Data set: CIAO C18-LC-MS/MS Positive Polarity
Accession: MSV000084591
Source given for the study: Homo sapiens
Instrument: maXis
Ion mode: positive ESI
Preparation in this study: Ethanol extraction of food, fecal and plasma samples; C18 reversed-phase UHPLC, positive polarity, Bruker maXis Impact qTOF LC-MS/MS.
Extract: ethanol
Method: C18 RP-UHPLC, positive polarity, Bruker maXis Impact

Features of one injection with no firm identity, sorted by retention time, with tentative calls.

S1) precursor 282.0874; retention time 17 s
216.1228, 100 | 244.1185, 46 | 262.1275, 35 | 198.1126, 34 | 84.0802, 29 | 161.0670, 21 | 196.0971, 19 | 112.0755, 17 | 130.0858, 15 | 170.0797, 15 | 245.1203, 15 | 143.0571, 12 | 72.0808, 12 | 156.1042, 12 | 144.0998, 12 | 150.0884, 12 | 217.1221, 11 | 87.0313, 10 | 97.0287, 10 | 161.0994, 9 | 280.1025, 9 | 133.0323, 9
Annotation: Fragments with one fitting formula: 130.0858 C6H12NO2+, 112.0755 C6H10NO+, 97.0287 C5H5O2+, 84.0802 C5H10N+, 72.0808 C4H10N+. Possible markers: 84.0802 (lysine or pipecolate immonium).

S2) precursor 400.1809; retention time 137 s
238.1296, 100 <C10H16N5O2+> | 164.0570, 19 <C6H6N5O+> | 152.0551, 17 <C4H10NO5+> | 239.1333, 16 | 175.0242, 5 | 220.1141, 4
Annotation: Best ion formula, uncertain: C16H26N5O7+.

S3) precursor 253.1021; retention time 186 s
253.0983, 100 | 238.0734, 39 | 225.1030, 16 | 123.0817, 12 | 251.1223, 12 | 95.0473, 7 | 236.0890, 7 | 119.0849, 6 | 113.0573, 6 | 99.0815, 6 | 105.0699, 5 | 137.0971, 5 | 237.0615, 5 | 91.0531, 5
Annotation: Fragments with one fitting formula: 105.0699 C8H9+.

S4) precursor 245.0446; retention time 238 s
155.0491, 100 <C11H7O+ loss of C2H2O4> | 183.0438, 51 <C12H7O2+ loss of CH2O3> | 245.0442, 30 <C13H9O5+ precursor> | 227.0332, 15 <C13H7O4+ loss of H2O> | 173.0592, 11 <C11H9O2+ loss of C2O3> | 156.0518, 10 | 199.0398, 10 | 171.0451, 8 | 184.0459, 4 | 127.0530, 4 <C10H7+> | 201.0555, 4 | 187.0372, 3 | 145.0643, 3 | 228.0367, 3 | 115.0557, 2
Annotation: [M+H]+ of C13H8O5; probably Urolithin C, O=c1oc2cc(O)ccc2c2cc(O)c(O)cc12 or a near isomer. Class: Coumarins and derivatives.
Structure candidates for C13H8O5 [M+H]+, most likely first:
  39% Urolithin C, O=c1oc2cc(O)ccc2c2cc(O)c(O)cc12
  5% 4,9,10-trihydroxybenzo[c]chromen-6-one, O=c1oc2c(O)cccc2c2c(O)c(O)ccc12
  56% other

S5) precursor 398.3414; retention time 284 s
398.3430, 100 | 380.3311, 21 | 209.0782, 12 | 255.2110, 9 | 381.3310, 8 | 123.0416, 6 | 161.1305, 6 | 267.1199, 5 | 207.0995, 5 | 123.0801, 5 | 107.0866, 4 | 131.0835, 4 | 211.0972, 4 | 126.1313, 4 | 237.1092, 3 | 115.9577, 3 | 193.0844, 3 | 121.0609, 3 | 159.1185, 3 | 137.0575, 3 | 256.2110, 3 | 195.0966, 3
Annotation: The ion is C27H44NO+.

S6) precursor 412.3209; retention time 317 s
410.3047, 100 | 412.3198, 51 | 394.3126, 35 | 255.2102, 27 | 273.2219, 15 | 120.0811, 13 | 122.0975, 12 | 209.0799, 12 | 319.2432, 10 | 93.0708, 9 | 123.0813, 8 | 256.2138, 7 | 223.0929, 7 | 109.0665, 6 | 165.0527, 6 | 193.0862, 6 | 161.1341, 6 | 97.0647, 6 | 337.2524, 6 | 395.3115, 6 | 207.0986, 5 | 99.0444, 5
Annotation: The ion is C27H42NO2+.

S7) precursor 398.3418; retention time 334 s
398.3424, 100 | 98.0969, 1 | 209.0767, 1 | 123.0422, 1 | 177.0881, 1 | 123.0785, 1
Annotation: The ion is C27H44NO+. This scan alone may not settle the call.

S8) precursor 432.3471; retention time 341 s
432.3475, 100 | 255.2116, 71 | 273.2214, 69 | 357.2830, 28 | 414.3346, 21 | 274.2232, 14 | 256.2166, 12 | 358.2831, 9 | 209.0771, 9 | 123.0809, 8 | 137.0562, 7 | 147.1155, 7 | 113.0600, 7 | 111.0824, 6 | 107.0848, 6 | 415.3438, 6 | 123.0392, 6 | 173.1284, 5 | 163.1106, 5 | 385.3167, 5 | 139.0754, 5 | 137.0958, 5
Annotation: Losses from the precursor: H2O to 414.3346. Fragments with one fitting formula: 173.1284 C8H17N2O2+, 139.0754 C8H11O2+, 137.0958 C9H13O+, 113.0600 C6H9O2+, 107.0848 C8H11+.

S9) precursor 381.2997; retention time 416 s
123.0434, 100 | 363.2917, 50 | 163.0753, 46 <C10H11O2+> | 149.0599, 29 <C9H9O2+> | 364.2959, 16 | 177.0907, 12 <C11H13O2+> | 181.0848, 11 | 124.0467, 9 | 123.0795, 9 | 111.0425, 8 | 111.0800, 8 <C7H11O+> | 223.0946, 8 | 109.0667, 8 | 191.0664, 7 | 179.1085, 7 | 249.1833, 7 | 150.0636, 6 | 253.1056, 6 | 107.0859, 6 <C8H11+> | 97.1011, 6 <C7H13+> | 135.0780, 6 | 95.0883, 5
Annotation: C23H41O4+; most likely C23H40O4 as [M+H]+. No structure assigned.

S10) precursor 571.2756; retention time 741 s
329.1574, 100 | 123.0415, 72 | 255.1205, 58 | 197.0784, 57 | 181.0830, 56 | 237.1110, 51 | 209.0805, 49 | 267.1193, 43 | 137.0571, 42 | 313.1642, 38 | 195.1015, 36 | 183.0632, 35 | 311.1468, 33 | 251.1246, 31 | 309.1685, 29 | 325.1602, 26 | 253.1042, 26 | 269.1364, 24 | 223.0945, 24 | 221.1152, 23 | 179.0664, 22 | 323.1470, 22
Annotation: Formula candidates: C25H45N2NaO9P+ 0.10.

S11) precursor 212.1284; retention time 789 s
110.0963, 100 <C7H12N+> | 111.0796, 62 <C7H11O+> | 112.0746, 55 <C6H10NO+> | 96.0794, 38 | 95.0502, 23 | 154.0852, 22 <C8H12NO2+ loss of C3H6O> | 91.0548, 18 <C7H7+> | 151.0716, 17 | 93.0705, 15 <C7H9+> | 98.0944, 15 | 81.0562, 15 | 97.0643, 14 <C6H9O+> | 152.1085, 14 | 138.0901, 12 <C8H12NO+ loss of C3H6O2> | 94.0678, 11 | 95.0735, 10 | 123.0788, 9 | 150.0722, 8 | 79.0544, 8 <C6H7+> | 137.0963, 7 <C9H13O+ loss of C2H5NO2> | 124.1126, 6 <C8H14N+ loss of C3H4O3> | 125.0947, 6
Annotation: The ion is C11H18NO3+. This scan alone may not settle the call.
